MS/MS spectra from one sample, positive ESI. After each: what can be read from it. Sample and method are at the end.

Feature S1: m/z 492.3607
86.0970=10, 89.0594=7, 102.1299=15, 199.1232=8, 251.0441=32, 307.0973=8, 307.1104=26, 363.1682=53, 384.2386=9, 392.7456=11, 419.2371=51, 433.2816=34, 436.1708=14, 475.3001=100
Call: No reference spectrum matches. No formula scored well. Fragments with one fitting formula: 89.0594 C4H9O2+, 86.0970 C5H12N+. Retention time: 1.7 min.

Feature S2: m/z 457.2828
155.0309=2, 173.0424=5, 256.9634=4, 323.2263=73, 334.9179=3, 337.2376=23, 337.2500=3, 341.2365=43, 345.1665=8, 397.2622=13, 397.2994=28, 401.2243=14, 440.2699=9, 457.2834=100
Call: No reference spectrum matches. Formula candidates: C21H47O6P2+ 0.22. Mass differences fit C2H4O2 to 397.2622. Retention time: 3.7 min.

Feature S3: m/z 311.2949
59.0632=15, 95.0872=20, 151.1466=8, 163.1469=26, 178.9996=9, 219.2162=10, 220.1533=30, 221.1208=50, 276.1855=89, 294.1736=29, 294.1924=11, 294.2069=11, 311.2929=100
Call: Best ion formula, uncertain: C20H39O2+. This scan alone may not settle the call. Retention time: 1.8 min.

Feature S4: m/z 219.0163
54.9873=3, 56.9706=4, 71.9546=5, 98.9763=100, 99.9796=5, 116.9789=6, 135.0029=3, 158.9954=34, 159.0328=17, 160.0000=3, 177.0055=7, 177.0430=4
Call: Probably not a sample metabolite as such: calcium adduct ion, CaC4H9N3O5+. Retention time: 2.5 min.

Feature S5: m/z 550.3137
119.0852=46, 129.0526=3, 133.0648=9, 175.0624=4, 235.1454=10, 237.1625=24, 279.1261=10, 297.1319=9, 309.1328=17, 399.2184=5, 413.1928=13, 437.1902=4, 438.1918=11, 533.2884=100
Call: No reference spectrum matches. Formula candidates: C31H45NNaO6+ 0.15; C28H44N3O8+ 0.12. Mass differences fit NH3 to 533.2884. Fragments with one fitting formula: 119.0852 C9H11+. Retention time: 1.7 min.

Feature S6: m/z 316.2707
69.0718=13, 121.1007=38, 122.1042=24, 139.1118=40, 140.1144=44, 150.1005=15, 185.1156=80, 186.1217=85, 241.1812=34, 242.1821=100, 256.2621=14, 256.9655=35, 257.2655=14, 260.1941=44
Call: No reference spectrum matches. No formula scored well. Fragments with one fitting formula: 121.1007 C9H13+. Retention time: 2.4 min.

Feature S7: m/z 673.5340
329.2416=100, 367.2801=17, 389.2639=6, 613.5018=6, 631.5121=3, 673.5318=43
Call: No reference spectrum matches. Formula candidates: C37H73N2O8+ 0.12. Retention time: 3.2 min.

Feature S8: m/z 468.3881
89.0601=5, 239.1514=12, 283.1736=26 = C12H27O7+, 468.3926=100 = C24H54NO7+ precursor
Call: [M+NH4]+ of C24H50O7; a weak lead is Hexaethylene glycol monododecyl ether, CCCCCCCCCCCCOCCOCCOCCOCCOCCOCCO or something close to it. Retention time: 2.5 min.
Possible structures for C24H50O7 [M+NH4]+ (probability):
Hexaethylene glycol monododecyl ether, CCCCCCCCCCCCOCCOCCOCCOCCOCCOCCO: 38%
CC(C)CC(C)CC(CC(C)C)OCCOCCOCCOCCOCCOCCO: 7%
CCCCCCCC(CCCC)OCCOCCOCCOCCOCCOCCO: 5%
CC(C)CC(C)CC(OCCOCCOCCOCCOCCOCCO)C(C)(C)C: 4%
something else: 46%

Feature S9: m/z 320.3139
71.0875=3, 89.0607=28, 107.0709=100 = C4H11O3+, 303.2894=46 = C18H39O3+ (NH3 lost), 320.3149=17 = C18H42NO3+ precursor
Call: [M+NH4]+ of C18H38O3; a weak lead is 2-(2-tetradecoxyethoxy)ethanol, CCCCCCCCCCCCCCOCCOCCO or something close to it. Retention time: 2.8 min.
Possible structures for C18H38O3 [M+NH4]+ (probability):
2-(2-tetradecoxyethoxy)ethanol, CCCCCCCCCCCCCCOCCOCCO: 62%
something else: 38%

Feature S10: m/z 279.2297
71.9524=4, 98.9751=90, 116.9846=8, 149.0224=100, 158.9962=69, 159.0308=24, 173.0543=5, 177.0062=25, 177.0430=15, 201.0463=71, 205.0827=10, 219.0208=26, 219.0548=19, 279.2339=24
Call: Best ion formula, uncertain: C16H32NaO2+. Another ion of the same compound would help confirm this. Much of the strong signal is not assigned to this ion. Retention time: 2.3 min.

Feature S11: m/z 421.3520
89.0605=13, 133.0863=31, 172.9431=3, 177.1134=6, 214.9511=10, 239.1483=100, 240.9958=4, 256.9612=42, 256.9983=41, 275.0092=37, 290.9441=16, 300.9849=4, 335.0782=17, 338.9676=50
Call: Best ion formula, uncertain: C23H49O6+. Retention time: 2.2 min.

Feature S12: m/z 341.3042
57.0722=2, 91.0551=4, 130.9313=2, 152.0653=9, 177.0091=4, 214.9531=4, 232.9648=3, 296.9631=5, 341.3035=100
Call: Best ion formula, uncertain: C21H41O3+. Another ion of the same compound would help confirm this. Retention time: 3.7 min.

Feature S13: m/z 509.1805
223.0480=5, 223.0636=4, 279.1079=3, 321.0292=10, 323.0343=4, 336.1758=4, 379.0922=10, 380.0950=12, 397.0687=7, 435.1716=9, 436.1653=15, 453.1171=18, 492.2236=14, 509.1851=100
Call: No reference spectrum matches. No formula scored well. Mass differences fit C4H8 to 453.1171. Retention time: 2.2 min.

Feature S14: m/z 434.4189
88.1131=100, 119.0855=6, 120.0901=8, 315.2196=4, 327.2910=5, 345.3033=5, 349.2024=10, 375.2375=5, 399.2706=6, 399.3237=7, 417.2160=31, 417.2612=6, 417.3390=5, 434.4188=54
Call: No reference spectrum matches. No formula scored well. Fragments with one fitting formula: 119.0855 C9H11+, 88.1131 C5H14N+. Retention time: 2.8 min.

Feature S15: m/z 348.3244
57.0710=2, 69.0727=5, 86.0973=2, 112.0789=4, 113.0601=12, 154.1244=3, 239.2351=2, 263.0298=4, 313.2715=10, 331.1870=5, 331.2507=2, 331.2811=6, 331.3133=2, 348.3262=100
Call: Best ion formula, uncertain: C23H42NO+. Retention time: 3.8 min.

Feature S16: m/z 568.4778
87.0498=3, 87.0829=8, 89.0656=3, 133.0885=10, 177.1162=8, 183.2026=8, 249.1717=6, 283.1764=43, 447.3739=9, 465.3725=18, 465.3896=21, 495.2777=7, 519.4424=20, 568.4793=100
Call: Best ion formula, uncertain: C30H66NO8+. Retention time: 3.5 min.

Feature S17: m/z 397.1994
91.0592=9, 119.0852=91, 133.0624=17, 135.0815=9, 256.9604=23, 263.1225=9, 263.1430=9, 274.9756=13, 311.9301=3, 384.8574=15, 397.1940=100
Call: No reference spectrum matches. No formula scored well. Fragments with one fitting formula: 135.0815 C9H11O+, 119.0852 C9H11+. Retention time: 2.8 min.

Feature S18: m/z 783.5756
393.2959=100 = C22H42NaO4+, 413.2659=48 = C24H38NaO4+, 783.5660=33 = C46H80NaO8+ precursor
Call: Likely formula C46H80O8 ([M+Na]+, ion C46H80NaO8+). This scan alone may not settle the call. Retention time: 3.6 min.

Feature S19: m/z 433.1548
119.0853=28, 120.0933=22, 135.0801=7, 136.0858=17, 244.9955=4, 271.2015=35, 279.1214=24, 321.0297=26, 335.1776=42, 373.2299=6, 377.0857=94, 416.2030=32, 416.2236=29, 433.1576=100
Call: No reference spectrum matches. No formula scored well. Mass differences fit H3PO4 to 335.1776. Fragments with one fitting formula: 119.0853 C9H11+. Retention time: 2.5 min.

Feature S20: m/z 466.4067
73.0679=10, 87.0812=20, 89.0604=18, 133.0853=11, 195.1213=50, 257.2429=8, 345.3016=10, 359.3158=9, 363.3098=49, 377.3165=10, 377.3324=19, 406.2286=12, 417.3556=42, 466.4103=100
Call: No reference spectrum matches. No formula scored well. Fragments with one fitting formula: 89.0604 C4H9O2+, 87.0812 C5H11O+. Retention time: 3.4 min.

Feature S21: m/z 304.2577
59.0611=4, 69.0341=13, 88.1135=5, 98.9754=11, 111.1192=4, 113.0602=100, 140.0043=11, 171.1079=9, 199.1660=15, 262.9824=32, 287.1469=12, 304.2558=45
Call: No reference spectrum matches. No formula scored well. Fragments with one fitting formula: 69.0341 C4H5O+. Retention time: 2.9 min.

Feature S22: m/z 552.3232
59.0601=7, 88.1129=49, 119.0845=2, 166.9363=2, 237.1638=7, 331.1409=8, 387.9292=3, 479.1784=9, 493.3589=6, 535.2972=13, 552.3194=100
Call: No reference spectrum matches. Formula candidates: C23H46N5O10+ 0.27; C32H46N3O3S+ 0.27. Mass differences fit NH3 to 535.2972. Fragments with one fitting formula: 88.1129 C5H14N+, 59.0601 C2H7N2+. Retention time: 1.9 min.

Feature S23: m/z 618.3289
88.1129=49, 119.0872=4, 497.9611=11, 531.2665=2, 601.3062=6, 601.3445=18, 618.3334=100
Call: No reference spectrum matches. No formula scored well. Mass differences fit NH3 to 601.3062. Fragments with one fitting formula: 88.1129 C5H14N+. Retention time: 3.4 min.

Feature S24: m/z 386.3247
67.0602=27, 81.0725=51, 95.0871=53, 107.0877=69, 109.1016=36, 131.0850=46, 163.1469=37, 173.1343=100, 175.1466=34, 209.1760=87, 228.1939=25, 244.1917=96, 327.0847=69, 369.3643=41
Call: Best ion formula, uncertain: C22H44NO4+. Another ion of the same compound would help confirm this. Much of the strong signal is not assigned to this ion. Retention time: 3.1 min.

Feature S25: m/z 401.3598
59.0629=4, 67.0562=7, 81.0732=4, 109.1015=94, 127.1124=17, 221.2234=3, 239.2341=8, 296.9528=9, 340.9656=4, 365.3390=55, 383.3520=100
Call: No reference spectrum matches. No formula scored well. Mass differences fit H2O to 383.3520, 2 H2O to 365.3390. Fragments with one fitting formula: 127.1124 C8H15O+, 109.1015 C8H13+. Retention time: 3.7 min.

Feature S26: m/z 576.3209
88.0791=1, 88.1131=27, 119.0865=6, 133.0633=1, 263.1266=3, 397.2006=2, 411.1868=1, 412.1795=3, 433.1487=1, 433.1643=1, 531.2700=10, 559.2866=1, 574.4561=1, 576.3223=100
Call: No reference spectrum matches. No formula scored well. Fragments with one fitting formula: 119.0865 C9H11+, 88.1131 C5H14N+. Retention time: 2.2 min.

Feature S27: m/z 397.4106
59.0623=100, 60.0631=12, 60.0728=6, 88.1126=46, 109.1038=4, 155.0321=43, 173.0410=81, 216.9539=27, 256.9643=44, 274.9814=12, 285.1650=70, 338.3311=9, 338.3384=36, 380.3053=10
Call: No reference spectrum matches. No formula scored well. Mass differences fit C3H9N to 338.3384. Fragments with one fitting formula: 88.1126 C5H14N+. Retention time: 3.9 min.

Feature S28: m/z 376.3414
57.0727=4, 71.0882=5, 85.1025=5, 201.1465=4, 243.1563=5, 256.9640=24, 267.2677=27 = C18H35O+, 274.9773=9, 285.2799=9 = C18H37O2+ (C3H9NO2 lost), 315.9991=6, 341.2298=9, 341.3033=100 = C21H41O3+ (H2O + NH3 lost), 359.3152=58 = C21H43O4+ (NH3 lost), 376.3441=8 = C21H46NO4+ precursor
Call: A weak lead: MG 18:0, C21H42O4, [M+NH4]+. This scan alone may not settle the call. Retention time: 3.8 min.

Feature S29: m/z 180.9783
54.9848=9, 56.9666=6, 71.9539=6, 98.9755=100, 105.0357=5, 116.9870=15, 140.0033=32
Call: Reads as inorganic or metal-containing ion. Retention time: 2.5 min.

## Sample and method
Organism or sample type: Homo sapiens
Method: positive mode
Clinical group: proliferative diabetic retinopathy
Material: vitreous body
Study: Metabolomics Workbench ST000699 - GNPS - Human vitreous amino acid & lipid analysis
